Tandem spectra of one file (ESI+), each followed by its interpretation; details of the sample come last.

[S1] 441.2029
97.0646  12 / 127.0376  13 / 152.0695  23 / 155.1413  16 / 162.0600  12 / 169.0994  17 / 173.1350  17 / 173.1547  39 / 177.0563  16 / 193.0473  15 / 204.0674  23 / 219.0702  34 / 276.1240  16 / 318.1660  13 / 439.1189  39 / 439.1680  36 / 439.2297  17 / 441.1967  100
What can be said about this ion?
Low-mass fragments fit 173.1547 C10H21O2+. Formula: undetermined. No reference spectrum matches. RT 2.1 min.

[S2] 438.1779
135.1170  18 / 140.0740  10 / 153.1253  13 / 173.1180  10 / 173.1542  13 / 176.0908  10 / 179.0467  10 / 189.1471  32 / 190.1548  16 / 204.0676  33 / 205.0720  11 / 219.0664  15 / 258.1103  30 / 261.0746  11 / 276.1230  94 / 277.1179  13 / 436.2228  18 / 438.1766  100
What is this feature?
Ion formula probably C21H28NO9+. RT 2.1 min.

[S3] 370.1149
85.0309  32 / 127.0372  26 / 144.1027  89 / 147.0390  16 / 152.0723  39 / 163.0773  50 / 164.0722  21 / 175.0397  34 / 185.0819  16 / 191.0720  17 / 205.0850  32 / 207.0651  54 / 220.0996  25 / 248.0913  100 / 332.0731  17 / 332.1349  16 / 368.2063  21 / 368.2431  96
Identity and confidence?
Ion formula probably C16H20NO9+. Another ion of the same compound would help confirm this. RT 2.2 min.

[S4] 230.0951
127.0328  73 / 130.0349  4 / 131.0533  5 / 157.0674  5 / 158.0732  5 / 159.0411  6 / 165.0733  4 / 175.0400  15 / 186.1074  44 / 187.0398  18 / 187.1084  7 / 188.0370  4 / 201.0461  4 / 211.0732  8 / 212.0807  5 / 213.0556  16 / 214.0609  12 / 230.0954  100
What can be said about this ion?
Ion formula C9H16N3O2S+; adduct and structure open. This scan alone may not settle the call. Estimated probability 0.92. RT 2.2 min.
Peak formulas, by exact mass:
  230.0954: C9H16N3O2S+ (precursor)
  186.1074: C8H16N3S+ (CO2 lost)
  131.0533: C6H11OS+ (C3H5N3O lost)
  127.0328: C5H7N2S+ (C4H9NO2 lost)

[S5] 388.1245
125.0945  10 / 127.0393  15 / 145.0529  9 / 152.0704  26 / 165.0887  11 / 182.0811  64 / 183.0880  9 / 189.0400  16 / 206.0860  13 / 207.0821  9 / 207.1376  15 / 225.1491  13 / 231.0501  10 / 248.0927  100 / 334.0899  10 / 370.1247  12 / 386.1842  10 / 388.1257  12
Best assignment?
C16H22NO10+; most likely C16H21NO10 as [M+H]+. No structure assigned. Estimated probability 0.74. RT 2.2 min.
Peak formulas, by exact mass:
  388.1257: C16H22NO10+ (precursor)
  334.0899: C13H18O10+•
  248.0927: C13H14NO4+ (C3H8O6 lost)
  231.0501: C9H11O7+ (C7H11NO3 lost)
  225.1491: C13H21O3+ (C3HNO7 lost)
  207.0821: C15H11O+ (CH11NO9 lost)
  189.0400: C7H9O6+ (C9H13NO4 lost)
  182.0811: C9H12NO3+
  152.0704: C8H10NO2+
  127.0393: C6H7O3+

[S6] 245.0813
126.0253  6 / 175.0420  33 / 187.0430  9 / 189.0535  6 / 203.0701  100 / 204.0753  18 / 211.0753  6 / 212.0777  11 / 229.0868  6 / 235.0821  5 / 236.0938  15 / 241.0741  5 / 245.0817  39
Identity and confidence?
Ion formula probably C14H13O4+. This scan alone may not settle the call. Estimated probability 0.76. RT 2.2 min.
Peak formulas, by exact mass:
  245.0817: C14H13O4+ (precursor)
  203.0701: C12H11O3+ (C2H2O lost)
Candidates, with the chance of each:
  0.18 Khellactone, CC1(C)Oc2ccc3ccc(=O)oc3c2C(O)C1O as [M+H-H2O]+
  0.04 Suberenone, COc1cc2oc(=O)ccc2cc1C=CC(C)=O as [M+H]+
  0.78 none of these

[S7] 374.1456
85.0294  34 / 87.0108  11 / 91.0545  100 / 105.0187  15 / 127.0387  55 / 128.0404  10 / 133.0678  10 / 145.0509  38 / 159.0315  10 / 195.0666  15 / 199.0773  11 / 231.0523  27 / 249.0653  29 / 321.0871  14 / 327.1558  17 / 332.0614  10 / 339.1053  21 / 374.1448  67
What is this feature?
C16H24NO9+; most likely C16H20O9 as [M+NH4]+. No structure assigned. Estimated probability 0.81. RT 2.2 min.
Peak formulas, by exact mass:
  374.1448: C16H24NO9+ (precursor)
  195.0666: C10H11O4+ (C6H13NO5 lost)
  159.0315: C9H5NO2+•
  145.0509: C6H9O4+
  127.0387: C6H7O3+
  105.0187: C3H5O4+
  91.0545: C7H7+
  85.0294: C4H5O2+
Candidates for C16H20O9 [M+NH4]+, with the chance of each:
  0.31 O=C(O)CC(=O)OCC1OC(OCc2ccccc2)C(O)C(O)C1O
  0.69 none of these

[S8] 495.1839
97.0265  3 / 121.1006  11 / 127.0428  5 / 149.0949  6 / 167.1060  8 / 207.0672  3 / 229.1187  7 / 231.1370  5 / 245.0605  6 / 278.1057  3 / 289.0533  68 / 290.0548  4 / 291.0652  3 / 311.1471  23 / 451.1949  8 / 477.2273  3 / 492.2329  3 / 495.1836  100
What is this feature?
C22H32NaO11+; most likely C22H32O11 as [M+Na]+. No structure assigned. This scan alone may not settle the call. Estimated probability 0.91. RT 2.2 min.
Peak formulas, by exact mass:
  495.1836: C22H32NaO11+ (precursor)
  451.1949: C21H32NaO9+ (CO2 lost)
  311.1471: C14H24NaO6+ (C8H8O5 lost)
  289.0533: C9H14NaO9+
  245.0605: C17H9O2+
  231.1370: C13H20NaO2+
  149.0949: C8H14NaO+
  121.1006: C9H13+
  97.0265: C3H6NaO2+

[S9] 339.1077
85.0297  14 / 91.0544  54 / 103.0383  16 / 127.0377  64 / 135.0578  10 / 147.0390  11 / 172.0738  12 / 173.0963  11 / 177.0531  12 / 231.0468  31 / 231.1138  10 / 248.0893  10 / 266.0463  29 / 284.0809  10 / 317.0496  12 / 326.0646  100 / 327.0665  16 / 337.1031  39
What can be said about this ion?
Ion formula C16H19O8+; adduct and structure open. This scan alone may not settle the call. Some main peaks are unassigned, so the spectrum may be mixed. RT 2.2 min.

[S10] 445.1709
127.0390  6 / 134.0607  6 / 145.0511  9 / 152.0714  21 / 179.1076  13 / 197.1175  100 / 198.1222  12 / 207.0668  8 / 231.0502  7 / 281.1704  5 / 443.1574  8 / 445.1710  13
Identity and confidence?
C20H29O11+; most likely C20H28O11 as [M+H]+. No structure assigned. Estimated probability 0.78. RT 2.2 min.
Peak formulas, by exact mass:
  445.1710: C20H29O11+ (precursor)
  231.0502: C9H11O7+
  207.0668: C11H11O4+
  197.1175: C11H17O3+
  179.1076: C11H15O2+
  127.0390: C6H7O3+

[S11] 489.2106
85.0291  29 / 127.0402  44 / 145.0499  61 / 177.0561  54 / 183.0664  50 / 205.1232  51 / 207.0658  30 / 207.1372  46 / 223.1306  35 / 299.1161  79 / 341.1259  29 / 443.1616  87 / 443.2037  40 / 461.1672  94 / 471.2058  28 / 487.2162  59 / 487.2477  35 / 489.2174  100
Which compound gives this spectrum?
Low-mass fragments fit 85.0291 C4H5O2+. Formula: undetermined. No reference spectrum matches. RT 2.3 min.

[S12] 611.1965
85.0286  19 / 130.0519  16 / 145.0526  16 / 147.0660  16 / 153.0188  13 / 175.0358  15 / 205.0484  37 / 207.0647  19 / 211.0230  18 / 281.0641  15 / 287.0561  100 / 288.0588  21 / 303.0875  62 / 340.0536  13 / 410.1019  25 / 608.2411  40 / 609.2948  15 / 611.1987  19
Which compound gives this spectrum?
Ion formula C28H35O15+; adduct and structure open. This scan alone may not settle the call. RT 2.3 min.

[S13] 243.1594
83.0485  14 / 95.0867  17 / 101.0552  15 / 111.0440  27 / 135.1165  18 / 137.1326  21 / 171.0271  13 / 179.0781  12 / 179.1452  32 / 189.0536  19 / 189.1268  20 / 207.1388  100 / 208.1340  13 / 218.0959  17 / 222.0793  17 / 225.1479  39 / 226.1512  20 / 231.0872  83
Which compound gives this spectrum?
Ion formula probably C13H23O4+. RT 2.3 min.

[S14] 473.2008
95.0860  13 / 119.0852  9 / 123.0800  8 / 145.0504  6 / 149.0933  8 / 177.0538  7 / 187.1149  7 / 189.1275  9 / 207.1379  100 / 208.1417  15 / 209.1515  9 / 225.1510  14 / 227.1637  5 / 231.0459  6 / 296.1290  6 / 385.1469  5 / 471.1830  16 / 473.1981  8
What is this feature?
Ion formula probably C22H33O11+. This scan alone may not settle the call. Estimated probability 0.82. RT 2.3 min.
Peak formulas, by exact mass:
  473.1981: C22H33O11+ (precursor)
  207.1379: C13H19O2+
  189.1275: C13H17O+
  145.0504: C6H9O4+
  123.0800: C8H11O+
  119.0852: C9H11+
  95.0860: C7H11+

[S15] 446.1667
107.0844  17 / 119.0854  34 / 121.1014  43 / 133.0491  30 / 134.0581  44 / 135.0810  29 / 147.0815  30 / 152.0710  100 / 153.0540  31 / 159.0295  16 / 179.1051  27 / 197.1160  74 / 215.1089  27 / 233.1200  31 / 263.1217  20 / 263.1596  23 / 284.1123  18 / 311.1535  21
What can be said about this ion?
C19H28NO11+; most likely C19H27NO11 as [M+H]+. No structure assigned. This scan alone may not settle the call. Estimated probability 0.83. RT 2.3 min.
Peak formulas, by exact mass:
  233.1200: C17H15N+•
  159.0295: C6H7O5+
  152.0710: C8H10NO2+
  147.0815: C10H11O+
  135.0810: C9H11O+
  133.0491: C5H9O4+
  121.1014: C9H13+
  119.0854: C9H11+
Candidates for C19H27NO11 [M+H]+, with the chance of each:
  0.12 Lucuminamide, NC(=O)C(OC1OC(COC2OCC(O)C(O)C2O)C(O)C(O)C1O)c1ccccc1
  0.88 none of these

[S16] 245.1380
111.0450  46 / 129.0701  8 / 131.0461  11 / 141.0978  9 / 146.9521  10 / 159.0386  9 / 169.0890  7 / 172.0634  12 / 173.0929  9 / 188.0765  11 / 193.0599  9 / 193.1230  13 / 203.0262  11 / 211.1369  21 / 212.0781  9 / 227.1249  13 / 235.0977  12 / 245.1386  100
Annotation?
Ion formula probably C12H21O5+. This scan alone may not settle the call. RT 2.3 min.

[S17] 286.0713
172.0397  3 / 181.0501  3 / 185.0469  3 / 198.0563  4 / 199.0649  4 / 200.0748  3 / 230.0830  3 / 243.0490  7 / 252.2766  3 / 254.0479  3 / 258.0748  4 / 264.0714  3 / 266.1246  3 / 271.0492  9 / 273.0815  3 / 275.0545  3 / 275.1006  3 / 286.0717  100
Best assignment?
Ion formula probably C15H12NO5+. RT 2.3 min.

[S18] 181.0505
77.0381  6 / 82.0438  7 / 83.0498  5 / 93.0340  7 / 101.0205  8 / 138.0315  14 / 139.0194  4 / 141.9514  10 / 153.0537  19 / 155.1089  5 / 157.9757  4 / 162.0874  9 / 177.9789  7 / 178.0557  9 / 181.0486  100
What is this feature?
Low-mass fragments fit 93.0340 C6H5O+, 83.0498 C5H7O+, 77.0381 C6H5+. Formula: undetermined. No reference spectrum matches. RT 2.4 min.

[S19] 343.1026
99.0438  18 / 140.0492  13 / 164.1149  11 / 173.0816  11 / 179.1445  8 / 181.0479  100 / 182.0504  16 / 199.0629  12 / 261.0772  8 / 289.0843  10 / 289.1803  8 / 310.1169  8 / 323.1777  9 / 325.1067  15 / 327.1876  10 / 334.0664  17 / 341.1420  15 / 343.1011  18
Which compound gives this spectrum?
Ion formula probably C15H19O9+. This scan alone may not settle the call. RT 2.4 min.

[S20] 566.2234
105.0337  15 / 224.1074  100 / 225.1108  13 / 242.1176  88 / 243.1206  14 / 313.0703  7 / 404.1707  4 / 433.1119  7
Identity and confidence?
C27H36NO12+; most likely C27H35NO12 as [M+H]+. No structure assigned. Estimated probability 0.90. RT 2.4 min.
Peak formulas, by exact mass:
  404.1707: C21H26NO7+ (C6H10O5 lost)
  313.0703: C17H13O6+
  242.1176: C15H16NO2+
  224.1074: C15H14NO+
  105.0337: C7H5O+

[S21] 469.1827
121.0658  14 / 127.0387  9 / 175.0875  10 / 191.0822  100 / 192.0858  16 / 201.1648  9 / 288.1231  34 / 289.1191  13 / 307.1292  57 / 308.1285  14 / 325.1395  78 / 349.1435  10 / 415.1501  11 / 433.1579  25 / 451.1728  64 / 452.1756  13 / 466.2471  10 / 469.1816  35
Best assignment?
Losses from the precursor: H2O to 451.1728, 3 H2O to 415.1501, C6H10O5 to 307.1292, C6H12O6 to 289.1191. Low-mass fragments fit 121.0658 C8H9O+. Formula: undetermined. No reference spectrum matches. RT 2.4 min.

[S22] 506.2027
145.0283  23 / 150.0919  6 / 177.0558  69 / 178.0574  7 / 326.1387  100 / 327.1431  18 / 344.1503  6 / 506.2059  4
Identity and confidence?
Ion formula probably C25H32NO10+. Estimated probability 0.82. RT 2.4 min.
Peak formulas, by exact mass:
  506.2059: C25H32NO10+ (precursor)
  344.1503: C19H22NO5+ (C6H10O5 lost)
  326.1387: C19H20NO4+ (C6H12O6 lost)
  177.0558: C10H9O3+
  150.0919: C9H12NO+
  145.0283: C9H5O2+

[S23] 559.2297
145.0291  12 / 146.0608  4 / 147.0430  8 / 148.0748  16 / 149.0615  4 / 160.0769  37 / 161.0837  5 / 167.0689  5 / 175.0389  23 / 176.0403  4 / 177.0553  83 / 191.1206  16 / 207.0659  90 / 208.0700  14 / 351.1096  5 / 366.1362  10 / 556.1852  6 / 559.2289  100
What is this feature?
C28H35N2O10+; most likely C28H34N2O10 as [M+H]+. No structure assigned. Estimated probability 0.77. RT 2.4 min.
Peak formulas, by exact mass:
  559.2289: C28H35N2O10+ (precursor)
  366.1362: C21H20NO5+ (C7H15NO5 lost)
  351.1096: C17H19O8+
  207.0659: C11H11O4+
  177.0553: C10H9O3+
  175.0389: C10H7O3+
  160.0769: C10H10NO+
  146.0608: C9H8NO+
  145.0291: C9H5O2+
Candidates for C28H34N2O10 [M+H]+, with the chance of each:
  0.16 CNCCc1c[nH]c2ccc(OC3OC(COC(=O)C=Cc4cc(OC)c(O)c(OC)c4)C(O)C(O)C3O)cc12 (in silico)
  0.84 none of these

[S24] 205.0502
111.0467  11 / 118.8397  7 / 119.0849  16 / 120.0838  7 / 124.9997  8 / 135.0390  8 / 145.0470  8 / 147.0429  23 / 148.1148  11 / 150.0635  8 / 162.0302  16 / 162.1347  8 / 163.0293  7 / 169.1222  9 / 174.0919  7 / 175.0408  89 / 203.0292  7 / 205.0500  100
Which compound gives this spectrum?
Ion formula probably C11H9O4+. RT 2.4 min.

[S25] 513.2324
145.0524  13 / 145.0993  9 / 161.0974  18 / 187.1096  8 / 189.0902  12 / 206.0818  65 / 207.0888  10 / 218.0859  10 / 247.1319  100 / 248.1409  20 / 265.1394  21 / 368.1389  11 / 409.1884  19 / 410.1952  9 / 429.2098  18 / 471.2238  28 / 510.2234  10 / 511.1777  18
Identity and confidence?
Ion formula C25H37O11+; adduct and structure open. This scan alone may not settle the call. RT 2.4 min.

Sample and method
Source: Citrus sinensis
Instrument: maXis 4G
Preparation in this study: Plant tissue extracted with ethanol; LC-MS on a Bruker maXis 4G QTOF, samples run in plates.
Run details: hlb disease rating: 4; strain: Temple; material: Budwood; genotype: rootstock: Cleopatra Mandarin
Data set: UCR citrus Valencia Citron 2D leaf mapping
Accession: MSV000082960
